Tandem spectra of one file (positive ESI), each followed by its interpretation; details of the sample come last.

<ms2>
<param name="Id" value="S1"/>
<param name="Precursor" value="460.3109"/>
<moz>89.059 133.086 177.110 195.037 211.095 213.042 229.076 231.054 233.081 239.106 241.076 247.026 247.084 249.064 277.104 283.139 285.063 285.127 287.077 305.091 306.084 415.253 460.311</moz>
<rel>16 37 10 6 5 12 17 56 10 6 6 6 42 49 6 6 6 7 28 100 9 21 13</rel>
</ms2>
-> Tentative composition C20H46NO10+. This scan alone may not settle the call. Retention 180 s.

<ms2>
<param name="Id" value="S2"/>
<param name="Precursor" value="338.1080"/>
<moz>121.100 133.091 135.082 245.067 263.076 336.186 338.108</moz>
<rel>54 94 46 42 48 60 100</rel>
<annotation>"C9H13+" "" "C9H11O+" "C10H13O7+ loss of C2H7NO3" "C10H15O8+ loss of C2H5NO2" "" "C12H20NO10+ (precursor)"</annotation>
</ms2>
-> Tentative composition C12H20NO10+. Possibly formed in the source. Retention 214 s.

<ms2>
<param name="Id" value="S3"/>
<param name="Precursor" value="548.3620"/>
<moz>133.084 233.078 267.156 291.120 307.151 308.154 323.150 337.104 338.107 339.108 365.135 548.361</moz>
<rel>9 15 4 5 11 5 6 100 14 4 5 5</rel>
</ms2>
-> Tentative composition C24H54NO12+. This scan alone may not settle the call. Some main peaks are unassigned, so the spectrum may be mixed. Retention 195 s.

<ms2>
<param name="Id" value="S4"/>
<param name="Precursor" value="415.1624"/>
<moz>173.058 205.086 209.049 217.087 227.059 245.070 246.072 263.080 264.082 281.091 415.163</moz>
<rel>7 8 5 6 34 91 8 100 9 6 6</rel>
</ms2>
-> Tentative composition C19H27O10+. Possibly formed in the source. Some main peaks are unassigned, so the spectrum may be mixed. Retention 212 s.

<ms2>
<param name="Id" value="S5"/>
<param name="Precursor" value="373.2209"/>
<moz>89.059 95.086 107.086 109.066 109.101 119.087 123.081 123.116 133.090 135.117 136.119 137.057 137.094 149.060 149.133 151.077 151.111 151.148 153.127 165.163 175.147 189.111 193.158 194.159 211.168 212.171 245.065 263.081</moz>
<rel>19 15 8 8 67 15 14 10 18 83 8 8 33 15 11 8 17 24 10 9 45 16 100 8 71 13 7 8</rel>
<annotation>"C4H9O2+" "C7H11+" "C8H11+" "C7H9O+" "C8H13+" "C9H11+" "C8H11O+" "C9H15+" "" "C10H15+" "" "" "C9H13O+" "C9H9O2+" "C11H17+" "C9H11O2+" "C10H15O+" "C11H19+" "C10H17O+" "C12H21+" "C13H19+" "C9H17O4+" "C13H21O+" "" "C13H23O2+" "" "C10H13O7+" ""</annotation>
</ms2>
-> C19H33O7+; most likely C19H32O7 as [M+H]+. No structure assigned. Likely class: Fatty Acyls. Retention 216 s.
Ranked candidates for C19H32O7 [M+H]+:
- CC1=CC(=O)CC(C)(C)C1CCC(C)OC1OC(CO)C(O)C(O)C1O (12%)
- something else (88%)

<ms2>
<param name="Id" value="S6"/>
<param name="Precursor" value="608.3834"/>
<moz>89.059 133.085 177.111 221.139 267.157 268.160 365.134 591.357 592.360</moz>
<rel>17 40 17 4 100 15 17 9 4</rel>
<annotation>"C4H9O2+ from *CCOCCO" "C6H13O3+ from *CCOCCOCCO" "C8H17O4+ from *CCOCCOCCOCCO" "C10H21O5+ from *CCOCCOCCOCCOCCO" "C15H23O4+" "" "" "C26H55O14+ loss of NH3" ""</annotation>
</ms2>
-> Likely HO-PEG13-OH, OCCOCCOCCOCCOCCOCCOCCOCCOCCOCCOCCOCCOCCO (C26H54O14, [M+NH4]+). Likely class: Organooxygen compounds. Retention 204 s.
Ranked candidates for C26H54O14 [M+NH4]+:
- HO-PEG13-OH, OCCOCCOCCOCCOCCOCCOCCOCCOCCOCCOCCOCCOCCO (72%)
- something else (28%)

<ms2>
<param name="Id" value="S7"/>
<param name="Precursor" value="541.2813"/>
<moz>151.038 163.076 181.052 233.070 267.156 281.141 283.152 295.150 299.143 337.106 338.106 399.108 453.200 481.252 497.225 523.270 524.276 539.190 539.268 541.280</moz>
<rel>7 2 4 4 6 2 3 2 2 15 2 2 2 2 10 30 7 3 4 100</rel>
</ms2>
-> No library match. Candidate ion formulas, none certain: C32H37N4O4+, score 0.17. Losses from the precursor: H2O to 523.270. Retention 187 s.

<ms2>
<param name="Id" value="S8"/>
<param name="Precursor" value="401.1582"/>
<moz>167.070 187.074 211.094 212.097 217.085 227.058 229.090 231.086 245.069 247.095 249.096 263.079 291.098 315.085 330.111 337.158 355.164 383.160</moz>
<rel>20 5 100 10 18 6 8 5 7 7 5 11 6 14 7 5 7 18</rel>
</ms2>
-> Tentative composition C22H25O7+. Some main peaks are unassigned, so the spectrum may be mixed. Retention 211 s.

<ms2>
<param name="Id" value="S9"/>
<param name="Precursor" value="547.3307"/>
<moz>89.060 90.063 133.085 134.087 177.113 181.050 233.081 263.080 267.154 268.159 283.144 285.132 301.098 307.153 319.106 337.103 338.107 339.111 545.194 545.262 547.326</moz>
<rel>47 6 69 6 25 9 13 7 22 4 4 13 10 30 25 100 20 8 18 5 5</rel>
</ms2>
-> Ion formula C24H51O13+; adduct and structure open. Retention 199 s.

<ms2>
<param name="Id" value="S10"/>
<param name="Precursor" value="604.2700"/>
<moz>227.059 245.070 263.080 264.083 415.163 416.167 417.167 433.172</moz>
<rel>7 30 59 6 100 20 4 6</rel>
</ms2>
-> Tentative composition C30H39N5NaO7+. This ion alone may not settle the call. Retention 213 s.

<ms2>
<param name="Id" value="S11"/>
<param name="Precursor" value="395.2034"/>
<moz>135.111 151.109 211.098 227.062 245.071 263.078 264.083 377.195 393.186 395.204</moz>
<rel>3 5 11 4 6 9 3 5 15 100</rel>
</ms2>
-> Tentative composition C19H32NaO7+. Retention 215 s.

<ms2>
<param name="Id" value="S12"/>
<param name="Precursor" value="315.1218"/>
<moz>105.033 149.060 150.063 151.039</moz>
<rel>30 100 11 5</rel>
<annotation>"C7H5O+" "C9H9O2+" "" "C8H7O3+"</annotation>
</ms2>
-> [M+H]+ of C18H18O5; a weak lead is Diethylene glycol dibenzoate, O=C(OCCOCCOC(=O)c1ccccc1)c1ccccc1 or something close to it. This scan alone may not settle the call. Retention 197 s.
Ranked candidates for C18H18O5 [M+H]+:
- Diethylene glycol dibenzoate, O=C(OCCOCCOC(=O)c1ccccc1)c1ccccc1 (28%)
- COc1ccc2c(c1)OC1c3cc(OC)c(OC)cc3OCC21 (3%)
- something else (69%)

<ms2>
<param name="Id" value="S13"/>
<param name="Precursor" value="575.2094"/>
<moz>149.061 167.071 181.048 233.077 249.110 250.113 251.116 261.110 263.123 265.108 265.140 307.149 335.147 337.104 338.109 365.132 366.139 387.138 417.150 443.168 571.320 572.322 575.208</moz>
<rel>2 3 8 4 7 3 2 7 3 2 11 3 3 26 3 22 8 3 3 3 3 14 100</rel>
<annotation>"C9H9O2+" "C9H11O3+" "" "C11H14NaO4+" "" "" "" "" "C13H20NaO4+" "C14H17O5+" "" "" "" "C18H18NaO5+" "" "C20H22NaO5+" "" "C19H24NaO7+" "" "C22H28NaO8+" "" "" "C27H36NaO12+ (precursor)"</annotation>
</ms2>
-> Likely Lyoniside, COc1cc(C2c3c(cc(OC)c(O)c3OC)CC(CO)C2COC2OCC(O)C(O)C2O)cc(OC)c1O or a close isomer (C27H36O12, [M+Na]+). This scan alone may not settle the call. Retention 198 s.
Ranked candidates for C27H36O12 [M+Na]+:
- Lyoniside, COc1cc(C2c3c(cc(OC)c(O)c3OC)CC(CO)C2COC2OCC(O)C(O)C2O)cc(OC)c1O (23%)
- COc1cc(C2c3c(cc(OC)c(OC4OCC(O)C(O)C4O)c3OC)CC(CO)C2CO)cc(OC)c1O (4%)
- something else (73%)

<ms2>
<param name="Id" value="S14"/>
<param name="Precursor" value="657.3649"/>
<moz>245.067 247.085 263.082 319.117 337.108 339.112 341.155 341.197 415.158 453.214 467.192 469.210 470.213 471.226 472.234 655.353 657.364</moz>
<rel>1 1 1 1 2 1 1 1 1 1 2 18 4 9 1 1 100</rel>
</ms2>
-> Tentative composition C28H58NaO15+. This ion alone may not settle the call. Retention 210 s.

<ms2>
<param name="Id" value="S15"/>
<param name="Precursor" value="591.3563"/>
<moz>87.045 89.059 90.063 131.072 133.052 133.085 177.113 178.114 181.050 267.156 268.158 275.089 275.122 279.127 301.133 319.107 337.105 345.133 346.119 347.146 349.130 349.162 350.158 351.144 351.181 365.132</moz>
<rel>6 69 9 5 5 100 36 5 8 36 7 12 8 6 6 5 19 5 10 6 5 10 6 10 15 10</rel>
<annotation>"C4H7O2+" "C4H9O2+ from *CCOCCO" "" "C6H11O3+" "" "C6H13O3+ from *CCOCCOCCO" "C8H17O4+ from *CCOCCOCCOCCO" "" "C9H9O4+" "C15H23O4+" "" "C15H15O5+" "" "" "" "" "" "" "" "" "C11H25O12+" "" "" "" "" "C11H25O13+"</annotation>
</ms2>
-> Likely HO-PEG13-OH, OCCOCCOCCOCCOCCOCCOCCOCCOCCOCCOCCOCCOCCO (C26H54O14, [M+H]+). Likely class: Organooxygen compounds. Retention 204 s.
Ranked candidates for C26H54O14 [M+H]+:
- HO-PEG13-OH, OCCOCCOCCOCCOCCOCCOCCOCCOCCOCCOCCOCCOCCO (76%)
- something else (24%)

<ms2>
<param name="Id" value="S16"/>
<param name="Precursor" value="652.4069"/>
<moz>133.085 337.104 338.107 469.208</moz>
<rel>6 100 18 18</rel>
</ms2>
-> Tentative composition C28H62NO15+. Retention 211 s.

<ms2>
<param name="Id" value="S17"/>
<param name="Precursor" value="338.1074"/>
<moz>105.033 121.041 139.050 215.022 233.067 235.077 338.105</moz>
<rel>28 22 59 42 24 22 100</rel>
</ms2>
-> Tentatively Diethylene glycol dibenzoate, O=C(OCCOCCOC(=O)c1ccccc1)c1ccccc1 (C18H18O5, [M+Na]+). The selected precursor is its M+1 isotope peak. Retention 186 s.

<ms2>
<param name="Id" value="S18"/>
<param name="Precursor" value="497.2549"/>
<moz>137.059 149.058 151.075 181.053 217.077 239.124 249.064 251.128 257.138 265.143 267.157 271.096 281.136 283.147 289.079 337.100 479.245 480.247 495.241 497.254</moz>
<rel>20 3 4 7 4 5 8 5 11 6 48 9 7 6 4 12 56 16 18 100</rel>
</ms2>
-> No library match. Candidate ion formulas, none certain: C30H33N4O3+, score 0.23. Losses from the precursor: H2O to 479.245. Retention 183 s.

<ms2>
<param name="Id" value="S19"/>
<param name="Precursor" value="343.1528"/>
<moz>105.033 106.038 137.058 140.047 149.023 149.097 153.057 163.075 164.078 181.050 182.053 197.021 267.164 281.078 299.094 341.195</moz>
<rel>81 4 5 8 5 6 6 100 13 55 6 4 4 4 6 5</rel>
<annotation>"C7H5O+" "" "C8H9O2+" "" "C8H5O3+" "C10H13O+" "" "C10H11O2+" "" "C9H9O4+" "" "" "" "C17H13O4+ loss of C3H10O" "C17H15O5+ loss of C3H8" ""</annotation>
</ms2>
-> Tentatively Di(propylene glycol) dibenzoate, CC(COCC(C)OC(=O)c1ccccc1)OC(=O)c1ccccc1 (C20H22O5, [M+H]+). This scan alone may not settle the call. Retention 203 s.
Ranked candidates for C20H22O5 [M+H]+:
- Di(propylene glycol) dibenzoate, CC(COCC(C)OC(=O)c1ccccc1)OC(=O)c1ccccc1 (52%)
- 2-(2-benzoyloxypropoxy)propyl benzoate, CC(COC(=O)c1ccccc1)OCC(C)OC(=O)c1ccccc1 (15%)
- 3-(3-benzoyloxypropoxy)propyl benzoate, O=C(OCCCOCCCOC(=O)c1ccccc1)c1ccccc1 (6%)
- something else (27%)

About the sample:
Organism or sample type: Homo sapiens
Mass spectrometer: maXis
Preparation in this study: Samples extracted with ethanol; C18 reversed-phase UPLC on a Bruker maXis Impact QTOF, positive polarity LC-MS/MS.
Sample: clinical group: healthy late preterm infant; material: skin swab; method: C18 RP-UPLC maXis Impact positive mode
